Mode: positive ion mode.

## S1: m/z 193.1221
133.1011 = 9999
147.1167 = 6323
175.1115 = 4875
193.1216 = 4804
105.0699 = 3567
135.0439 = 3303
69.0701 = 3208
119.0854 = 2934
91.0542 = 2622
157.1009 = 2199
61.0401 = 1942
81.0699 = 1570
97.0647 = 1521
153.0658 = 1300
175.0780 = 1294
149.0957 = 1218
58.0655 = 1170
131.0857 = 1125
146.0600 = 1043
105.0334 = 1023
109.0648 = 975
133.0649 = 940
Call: Likely Jasmonic acid, CCC=CCC1C(=O)CCC1CC(=O)O or a close isomer (C12H18O3, [M+H-H2O]+). It comes off at 225 s.
Ranked candidates for C12H18O3 [M+H-H2O]+: Jasmonic acid, CCC=CCC1C(=O)CCC1CC(=O)O: 0.44; not listed: 0.56
Assigned peaks: 193.1216: C12H17O2+ (precursor); 175.1115: C12H15O+ (loss of H2O); 157.1009: C12H13+ (loss of 2 H2O); 149.0957: C10H13O+ (loss of C2H4O); 147.1167: C11H15+ (loss of CH2O2); 135.0439: C8H7O2+ (loss of C4H10); 133.1011: C10H13+ (loss of C2H4O2); 133.0649: C9H9O+ (loss of C3H8O); 131.0857: C10H11+ (loss of C2H6O2); 119.0854: C9H11+ (loss of C3H6O2); 109.0648: C7H9O+ (loss of C5H8O); 105.0699: C8H9+ (loss of C4H8O2); 105.0334: C7H5O+ (loss of C5H12O); 97.0647: C6H9O+ (loss of C6H8O); 91.0542: C7H7+; 81.0699: C6H9+; 69.0701: C5H9+

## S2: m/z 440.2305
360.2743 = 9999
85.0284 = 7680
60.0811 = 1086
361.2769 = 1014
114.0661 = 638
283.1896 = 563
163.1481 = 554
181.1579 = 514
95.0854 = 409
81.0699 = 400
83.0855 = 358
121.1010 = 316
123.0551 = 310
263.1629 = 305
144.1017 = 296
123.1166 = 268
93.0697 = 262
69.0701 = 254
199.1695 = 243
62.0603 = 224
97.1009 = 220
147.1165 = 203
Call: C19H38NO8S+; most likely C19H37NO8S as [M+H]+. No structure assigned. It comes off at 227 s.
Ranked candidates for C19H37NO8S [M+H]+: C[N+](C)(C)CC(CC(=O)[O-])OC(=O)CCCCCCCCCCCOS(=O)(=O)O (in silico): 0.12; CC(CCCCCCCCCC(=O)OC(CC(=O)[O-])C[N+](C)(C)C)OS(=O)(=O)O (in silico): 0.05; CCCC(CCCCCCCC(=O)OC(CC(=O)[O-])C[N+](C)(C)C)OS(=O)(=O)O (in silico): 0.03; not listed: 0.80
Assigned peaks: 360.2743: C19H38NO5+ (loss of SO3); 283.1896: C16H27O4+; 181.1579: C12H21O+; 163.1481: C12H19+; 95.0854: C7H11+; 85.0284: C4H5O2+; 81.0699: C6H9+; 60.0811: C3H10N+

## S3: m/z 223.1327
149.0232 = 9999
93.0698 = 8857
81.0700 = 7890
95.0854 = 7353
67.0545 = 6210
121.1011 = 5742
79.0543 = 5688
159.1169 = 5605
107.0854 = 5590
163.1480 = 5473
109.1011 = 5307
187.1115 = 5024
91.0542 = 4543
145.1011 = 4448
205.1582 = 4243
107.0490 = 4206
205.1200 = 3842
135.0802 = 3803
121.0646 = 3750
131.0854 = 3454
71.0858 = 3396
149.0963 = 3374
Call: The ion is C13H19O3+. It comes off at 228 s.
Assigned peaks: 187.1115: C13H15O+ (loss of 2 H2O); 159.1169: C12H15+ (loss of CH2O2 + H2O); 149.0963: C10H13O+ (loss of C3H6O2); 145.1011: C11H13+ (loss of C2H6O3); 135.0802: C9H11O+ (loss of C4H8O2); 131.0854: C10H11+ (loss of C3H8O3); 121.1011: C9H13+; 121.0646: C8H9O+; 109.1011: C8H13+; 107.0854: C8H11+; 107.0490: C7H7O+; 95.0854: C7H11+; 93.0698: C7H9+; 91.0542: C7H7+; 81.0700: C6H9+; 79.0543: C6H7+; 71.0858: C5H11+; 67.0545: C5H7+

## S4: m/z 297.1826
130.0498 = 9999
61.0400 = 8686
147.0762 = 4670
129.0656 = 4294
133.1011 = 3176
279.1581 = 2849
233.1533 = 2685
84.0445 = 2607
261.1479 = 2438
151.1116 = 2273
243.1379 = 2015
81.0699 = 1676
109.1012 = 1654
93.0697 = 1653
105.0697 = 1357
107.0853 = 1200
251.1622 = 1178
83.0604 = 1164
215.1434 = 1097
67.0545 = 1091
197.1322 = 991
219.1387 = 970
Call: Tentative composition C15H25N2O4+. It comes off at 230 s.
Assigned peaks: 219.1387: C14H19O2+ (loss of CH6N2O2); 151.1116: C10H15O+; 147.0762: C5H11N2O3+; 133.1011: C10H13+; 130.0498: C5H8NO3+; 129.0656: C5H9N2O2+; 109.1012: C8H13+; 107.0853: C8H11+; 105.0697: C8H9+; 93.0697: C7H9+; 84.0445: C4H6NO+; 83.0604: C4H7N2+; 81.0699: C6H9+; 67.0545: C5H7+

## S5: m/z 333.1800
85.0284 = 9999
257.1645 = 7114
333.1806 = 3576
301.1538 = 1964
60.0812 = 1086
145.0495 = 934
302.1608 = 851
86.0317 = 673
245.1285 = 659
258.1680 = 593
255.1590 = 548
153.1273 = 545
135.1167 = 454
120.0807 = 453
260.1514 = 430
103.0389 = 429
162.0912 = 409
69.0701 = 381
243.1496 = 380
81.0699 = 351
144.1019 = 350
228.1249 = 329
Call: Losses from the precursor: CH4O to 301.1538. Fragments with one fitting formula: 153.1273 C10H17O+, 145.0495 C6H9O4+, 85.0284 C4H5O2+, 60.0812 C3H10N+. Possible markers: 85.0284 (the acylcarnitine marker). Tentative formulas, best first: C18H25N2O4+ 0.49. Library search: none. It comes off at 233 s.

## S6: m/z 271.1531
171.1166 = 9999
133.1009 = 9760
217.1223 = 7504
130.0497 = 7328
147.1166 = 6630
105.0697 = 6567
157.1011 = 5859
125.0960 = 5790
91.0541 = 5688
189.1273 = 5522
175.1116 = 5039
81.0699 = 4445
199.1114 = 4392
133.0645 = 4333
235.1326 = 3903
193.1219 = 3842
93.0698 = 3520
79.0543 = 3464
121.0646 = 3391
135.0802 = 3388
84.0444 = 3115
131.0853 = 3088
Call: C14H23O5+; most likely C14H22O5 as [M+H]+. No structure assigned. It comes off at 234 s.
Assigned peaks: 235.1326: C14H19O3+ (loss of 2 H2O); 217.1223: C14H17O2+ (loss of 3 H2O); 199.1114: C14H15O+ (loss of H8O4); 193.1219: C12H17O2+ (loss of C2H6O3); 189.1273: C13H17O+ (loss of CH6O4); 175.1116: C12H15O+ (loss of C2H8O4); 171.1166: C13H15+; 157.1011: C12H13+; 147.1166: C11H15+; 135.0802: C9H11O+; 133.1009: C10H13+; 133.0645: C9H9O+; 131.0853: C10H11+; 125.0960: C8H13O+; 121.0646: C8H9O+; 105.0697: C8H9+; 93.0698: C7H9+; 91.0541: C7H7+; 81.0699: C6H9+; 79.0543: C6H7+

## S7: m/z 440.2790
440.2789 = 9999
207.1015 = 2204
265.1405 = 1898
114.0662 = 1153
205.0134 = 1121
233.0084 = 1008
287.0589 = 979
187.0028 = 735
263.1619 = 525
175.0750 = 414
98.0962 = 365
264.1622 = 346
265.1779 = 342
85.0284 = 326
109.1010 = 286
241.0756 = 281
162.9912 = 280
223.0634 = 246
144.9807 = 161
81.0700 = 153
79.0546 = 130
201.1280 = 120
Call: Fragments with one fitting formula: 114.0662 C4H8N3O+, 109.1010 C8H13+, 98.0962 C6H12N+, 85.0284 C4H5O2+, 81.0700 C6H9+, 79.0546 C6H7+. No confident formula. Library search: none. It comes off at 238 s.

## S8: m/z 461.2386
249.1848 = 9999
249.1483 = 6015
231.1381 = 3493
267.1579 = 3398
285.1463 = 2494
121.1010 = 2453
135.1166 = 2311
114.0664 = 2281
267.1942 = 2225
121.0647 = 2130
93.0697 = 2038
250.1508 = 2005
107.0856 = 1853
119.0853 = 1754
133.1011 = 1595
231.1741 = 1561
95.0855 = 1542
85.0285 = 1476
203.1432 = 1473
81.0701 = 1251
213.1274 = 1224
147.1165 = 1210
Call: Fragments with one fitting formula: 147.1165 C11H15+, 135.1166 C10H15+, 133.1011 C10H13+, 121.1010 C9H13+, 121.0647 C8H9O+, 119.0853 C9H11+, 107.0856 C8H11+, 95.0855 C7H11+, 93.0697 C7H9+, 85.0285 C4H5O2+, 81.0701 C6H9+. Tentative formulas, best first: C23H33N4O6+ 0.34. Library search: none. It comes off at 239 s.

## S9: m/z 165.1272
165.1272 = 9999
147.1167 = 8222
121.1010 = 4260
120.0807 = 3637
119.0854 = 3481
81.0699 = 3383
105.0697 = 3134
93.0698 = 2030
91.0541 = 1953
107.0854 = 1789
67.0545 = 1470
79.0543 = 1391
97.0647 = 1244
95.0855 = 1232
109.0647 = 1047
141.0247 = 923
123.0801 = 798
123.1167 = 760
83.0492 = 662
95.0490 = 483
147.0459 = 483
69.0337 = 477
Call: Losses from the precursor: H2O to 147.1167, C2H6O to 119.0854, C4H8 to 109.0647, C5H8 to 97.0647. Fragments with one fitting formula: 147.1167 C11H15+, 123.1167 C9H15+, 123.0801 C8H11O+, 121.1010 C9H13+, 120.0807 C8H10N+, 119.0854 C9H11+, 109.0647 C7H9O+, 107.0854 C8H11+, 105.0697 C8H9+, 97.0647 C6H9O+, 95.0855 C7H11+, 95.0490 C6H7O+, 93.0698 C7H9+, 91.0541 C7H7+, 83.0492 C5H7O+, 81.0699 C6H9+, 79.0543 C6H7+, 69.0337 C4H5O+, 67.0545 C5H7+. Possible markers: 120.0807 (phenylalanine immonium), 91.0541 (benzyl or tropylium). No confident formula. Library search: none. It comes off at 242 s.

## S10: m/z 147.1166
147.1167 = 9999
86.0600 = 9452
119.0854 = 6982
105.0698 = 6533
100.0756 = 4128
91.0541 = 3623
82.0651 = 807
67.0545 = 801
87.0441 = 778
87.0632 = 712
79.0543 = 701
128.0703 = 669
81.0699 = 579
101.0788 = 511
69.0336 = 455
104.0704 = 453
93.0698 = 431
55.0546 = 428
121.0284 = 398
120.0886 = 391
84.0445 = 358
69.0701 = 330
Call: Tentative composition C11H15+. The call may need more than this one scan. It comes off at 242 s.
Assigned peaks: 147.1167: C11H15+ (precursor); 119.0854: C9H11+ (loss of C2H4); 105.0698: C8H9+ (loss of C3H6); 93.0698: C7H9+ (loss of C4H6); 91.0541: C7H7+ (loss of C4H8); 81.0699: C6H9+ (loss of C5H6); 79.0543: C6H7+ (loss of C5H8); 67.0545: C5H7+ (loss of C6H8); 55.0546: C4H7+ (loss of C7H8)

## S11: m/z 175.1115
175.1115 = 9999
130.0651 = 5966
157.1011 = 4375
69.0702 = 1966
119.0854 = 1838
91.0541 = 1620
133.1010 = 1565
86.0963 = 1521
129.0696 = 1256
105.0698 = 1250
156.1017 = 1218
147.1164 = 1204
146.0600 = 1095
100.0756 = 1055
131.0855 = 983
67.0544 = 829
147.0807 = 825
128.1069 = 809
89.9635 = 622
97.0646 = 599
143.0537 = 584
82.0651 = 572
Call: Losses from the precursor: H2O to 157.1011, CO to 147.1164, C2H2O to 133.1010, C2H6O to 129.0696. Fragments with one fitting formula: 157.1011 C12H13+, 147.1164 C11H15+, 133.1010 C10H13+, 131.0855 C10H11+, 130.0651 C9H8N+, 129.0696 C10H9+, 119.0854 C9H11+, 105.0698 C8H9+, 97.0646 C6H9O+, 91.0541 C7H7+, 69.0702 C5H9+, 67.0544 C5H7+. Possible markers: 130.0651 (indole methylene), 91.0541 (benzyl or tropylium). No confident formula. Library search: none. It comes off at 242 s.

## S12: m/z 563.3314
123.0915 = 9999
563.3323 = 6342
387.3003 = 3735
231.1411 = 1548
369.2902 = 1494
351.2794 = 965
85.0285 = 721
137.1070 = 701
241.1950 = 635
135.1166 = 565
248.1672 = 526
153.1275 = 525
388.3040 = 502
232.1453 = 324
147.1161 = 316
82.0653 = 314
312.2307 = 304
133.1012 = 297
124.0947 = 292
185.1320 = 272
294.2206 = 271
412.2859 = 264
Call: C30H47N2O8+; most likely C30H46N2O8 as [M+H]+. No structure assigned. It comes off at 246 s.
Assigned peaks: 563.3323: C30H47N2O8+ (precursor); 387.3003: C24H39N2O2+; 369.2902: C24H37N2O+; 351.2794: C24H35N2+; 241.1950: C18H25+; 153.1275: C10H17O+; 137.1070: C8H13N2+; 135.1166: C10H15+; 123.0915: C7H11N2+; 85.0285: C4H5O2+

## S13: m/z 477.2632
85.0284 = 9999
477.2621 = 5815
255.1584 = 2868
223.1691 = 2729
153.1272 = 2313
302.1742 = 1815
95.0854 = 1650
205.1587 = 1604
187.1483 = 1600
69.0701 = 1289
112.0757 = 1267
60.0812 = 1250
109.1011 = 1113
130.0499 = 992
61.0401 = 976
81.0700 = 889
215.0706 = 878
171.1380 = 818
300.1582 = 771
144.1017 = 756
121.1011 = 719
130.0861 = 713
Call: C22H41N2O7S+; most likely C22H40N2O7S as [M+H]+. No structure assigned. It comes off at 247 s.
Ranked candidates for C22H40N2O7S [M+H]+: CCCCCCCC(CC(=O)OC(CC(=O)[O-])C[N+](C)(C)C)SCC(NC(C)=O)C(=O)O (in silico): 0.13; not listed: 0.87
Assigned peaks: 477.2621: C22H41N2O7S+ (precursor); 255.1584: C14H23O4+; 223.1691: C14H23O2+; 215.0706: C13H11O3+; 205.1587: C14H21O+; 187.1483: C14H19+; 171.1380: C10H19O2+; 153.1272: C10H17O+; 144.1017: C7H14NO2+; 130.0861: C6H12NO2+; 130.0499: C5H8NO3+; 121.1011: C9H13+; 112.0757: C6H10NO+; 109.1011: C8H13+; 95.0854: C7H11+; 85.0284: C4H5O2+; 81.0700: C6H9+; 69.0701: C5H9+; 60.0812: C3H10N+

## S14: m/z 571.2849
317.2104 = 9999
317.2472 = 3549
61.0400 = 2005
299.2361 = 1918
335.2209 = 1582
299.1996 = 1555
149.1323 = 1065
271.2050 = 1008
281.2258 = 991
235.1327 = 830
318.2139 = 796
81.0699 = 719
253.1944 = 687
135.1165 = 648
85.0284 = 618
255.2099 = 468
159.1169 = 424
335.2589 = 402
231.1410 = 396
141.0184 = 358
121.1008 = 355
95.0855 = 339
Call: Tentative formulas, best first: C27H43N2O11+ 0.54. Top candidate: [M+NH4]+ of C27H39NO11. If C27H43N2O11+: main product ions: 335.2589 C21H35O3+, 335.2209 C20H31O4+, 317.2472 C21H33O2+, 317.2104 C20H29O3+, 299.2361 C21H31O+, 299.1996 C20H27O2+, 281.2258 C21H29+, 271.2050 C19H27O+, 255.2099 C19H27+, 253.1944 C19H25+, 235.1327 C14H19O3+, 159.1169 C12H15+, 149.1323 C11H17+, 135.1165 C10H15+, 85.0284 C4H5O2+, 81.0699 C6H9+. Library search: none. It comes off at 247 s.

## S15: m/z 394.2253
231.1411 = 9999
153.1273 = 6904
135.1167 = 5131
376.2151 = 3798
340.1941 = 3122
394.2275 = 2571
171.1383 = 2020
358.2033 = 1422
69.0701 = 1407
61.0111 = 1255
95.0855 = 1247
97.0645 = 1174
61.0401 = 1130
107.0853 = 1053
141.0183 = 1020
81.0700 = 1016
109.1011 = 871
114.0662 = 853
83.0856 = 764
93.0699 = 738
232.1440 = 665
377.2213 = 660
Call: Tentative composition C18H36NO6S+. It comes off at 252 s.
Assigned peaks: 394.2275: C18H36NO6S+ (precursor); 376.2151: C18H34NO5S+ (loss of H2O); 358.2033: C18H32NO4S+ (loss of 2 H2O); 340.1941: C18H30NO3S+ (loss of 3 H2O); 231.1411: C12H23O2S+; 171.1383: C10H19O2+; 153.1273: C10H17O+; 141.0183: C6H5O4+; 135.1167: C10H15+; 109.1011: C8H13+; 107.0853: C8H11+; 97.0645: C6H9O+; 95.0855: C7H11+; 93.0699: C7H9+; 83.0856: C6H11+; 81.0700: C6H9+; 69.0701: C5H9+; 61.0111: C2H5S+

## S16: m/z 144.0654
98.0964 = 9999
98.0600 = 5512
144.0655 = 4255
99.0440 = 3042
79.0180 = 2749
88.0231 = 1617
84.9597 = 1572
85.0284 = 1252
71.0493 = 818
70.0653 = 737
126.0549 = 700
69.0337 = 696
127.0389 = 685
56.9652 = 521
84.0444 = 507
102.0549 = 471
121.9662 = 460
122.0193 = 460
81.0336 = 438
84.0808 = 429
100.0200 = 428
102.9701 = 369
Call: The ion is C6H10NO3+. It comes off at 263 s.

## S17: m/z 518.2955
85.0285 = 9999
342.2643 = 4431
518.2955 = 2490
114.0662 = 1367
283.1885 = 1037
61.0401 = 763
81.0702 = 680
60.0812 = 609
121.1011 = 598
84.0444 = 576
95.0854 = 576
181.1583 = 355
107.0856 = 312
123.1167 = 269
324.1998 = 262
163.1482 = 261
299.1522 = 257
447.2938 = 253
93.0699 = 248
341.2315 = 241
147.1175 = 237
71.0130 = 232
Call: Losses from the precursor: C6H8O6 to 342.2643. Fragments with one fitting formula: 121.1011 C9H13+, 114.0662 C4H8N3O+, 95.0854 C7H11+, 85.0285 C4H5O2+, 84.0444 C4H6NO+, 81.0702 C6H9+, 60.0812 C3H10N+. Possible markers: 85.0285 (the acylcarnitine marker). No confident formula. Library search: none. It comes off at 273 s.

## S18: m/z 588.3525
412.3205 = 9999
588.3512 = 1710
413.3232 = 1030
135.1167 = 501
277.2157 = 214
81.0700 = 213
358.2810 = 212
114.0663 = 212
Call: Losses from the precursor: C6H8O6 to 412.3205. Fragments with one fitting formula: 135.1167 C10H15+. No confident formula. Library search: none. It comes off at 278 s.

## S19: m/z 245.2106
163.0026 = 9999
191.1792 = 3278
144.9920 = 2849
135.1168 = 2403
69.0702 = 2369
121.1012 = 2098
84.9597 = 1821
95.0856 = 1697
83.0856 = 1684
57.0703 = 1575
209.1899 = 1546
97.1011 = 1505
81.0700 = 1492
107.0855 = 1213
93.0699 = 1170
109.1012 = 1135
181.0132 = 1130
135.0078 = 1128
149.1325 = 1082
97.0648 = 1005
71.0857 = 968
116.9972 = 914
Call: C14H29O3+; most likely C14H28O3 as [M+H]+. No structure assigned. It comes off at 286 s.
Assigned peaks: 209.1899: C14H25O+ (loss of 2 H2O); 191.1792: C14H23+ (loss of 3 H2O); 149.1325: C11H17+ (loss of C3H12O3); 121.1012: C9H13+; 109.1012: C8H13+; 107.0855: C8H11+; 97.1011: C7H13+; 97.0648: C6H9O+; 95.0856: C7H11+; 93.0699: C7H9+; 83.0856: C6H11+; 81.0700: C6H9+; 71.0857: C5H11+; 69.0702: C5H9+; 57.0703: C4H9+

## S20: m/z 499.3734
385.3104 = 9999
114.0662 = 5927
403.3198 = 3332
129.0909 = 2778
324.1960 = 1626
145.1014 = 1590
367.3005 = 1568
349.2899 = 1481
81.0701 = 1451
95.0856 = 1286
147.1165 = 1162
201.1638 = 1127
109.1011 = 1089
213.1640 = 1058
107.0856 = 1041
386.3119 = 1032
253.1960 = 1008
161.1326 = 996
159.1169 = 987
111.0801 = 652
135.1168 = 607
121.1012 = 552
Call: Fragments with one fitting formula: 161.1326 C12H17+, 159.1169 C12H15+, 147.1165 C11H15+, 145.1014 C11H13+, 135.1168 C10H15+, 129.0909 C7H13O2+, 121.1012 C9H13+, 114.0662 C4H8N3O+, 111.0801 C7H11O+, 109.1011 C8H13+, 107.0856 C8H11+, 95.0856 C7H11+, 81.0701 C6H9+. No confident formula. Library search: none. It comes off at 290 s.

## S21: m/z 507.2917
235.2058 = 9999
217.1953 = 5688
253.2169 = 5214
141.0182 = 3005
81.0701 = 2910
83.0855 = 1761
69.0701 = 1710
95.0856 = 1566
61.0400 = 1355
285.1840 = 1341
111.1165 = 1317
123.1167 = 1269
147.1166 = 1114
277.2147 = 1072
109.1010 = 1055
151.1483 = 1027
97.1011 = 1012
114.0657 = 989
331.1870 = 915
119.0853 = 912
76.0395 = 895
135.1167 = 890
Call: Fragments with one fitting formula: 151.1483 C11H19+, 147.1166 C11H15+, 141.0182 C6H5O4+, 135.1167 C10H15+, 123.1167 C9H15+, 119.0853 C9H11+, 114.0657 C4H8N3O+, 111.1165 C8H15+, 109.1010 C8H13+, 97.1011 C7H13+, 95.0856 C7H11+, 83.0855 C6H11+, 81.0701 C6H9+, 76.0395 C2H6NO2+, 69.0701 C5H9+. Tentative formulas, best first: C24H39N6O6+ 0.13. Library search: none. It comes off at 291 s.

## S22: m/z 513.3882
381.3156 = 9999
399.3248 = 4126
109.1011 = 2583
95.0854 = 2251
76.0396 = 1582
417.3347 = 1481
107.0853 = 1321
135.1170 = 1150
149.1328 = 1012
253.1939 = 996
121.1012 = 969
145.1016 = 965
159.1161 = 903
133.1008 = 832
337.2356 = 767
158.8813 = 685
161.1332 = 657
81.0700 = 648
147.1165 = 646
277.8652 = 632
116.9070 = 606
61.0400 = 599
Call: Tentative formulas, best first: C28H53N2O6+ 0.60. If C28H53N2O6+: fragments: 417.3347 C27H45O3+, 399.3248 C27H43O2+, 381.3156 C27H41O+, 253.1939 C19H25+, 161.1332 C12H17+, 159.1161 C12H15+, 149.1328 C11H17+, 147.1165 C11H15+, 145.1016 C11H13+, 135.1170 C10H15+, 133.1008 C10H13+, 121.1012 C9H13+, 109.1011 C8H13+, 107.0853 C8H11+, 95.0854 C7H11+, 81.0700 C6H9+, 76.0396 C2H6NO2+. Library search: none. It comes off at 304 s.

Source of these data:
Organism: Homo sapiens
MS platform: Q Exactive
This injection: material: urine; clinical group: type 1 diabetes, overweight; method: C18 RP-UHPLC, positive mode, Q Exactive
Title: IIN - Seed Urine Data
Accession: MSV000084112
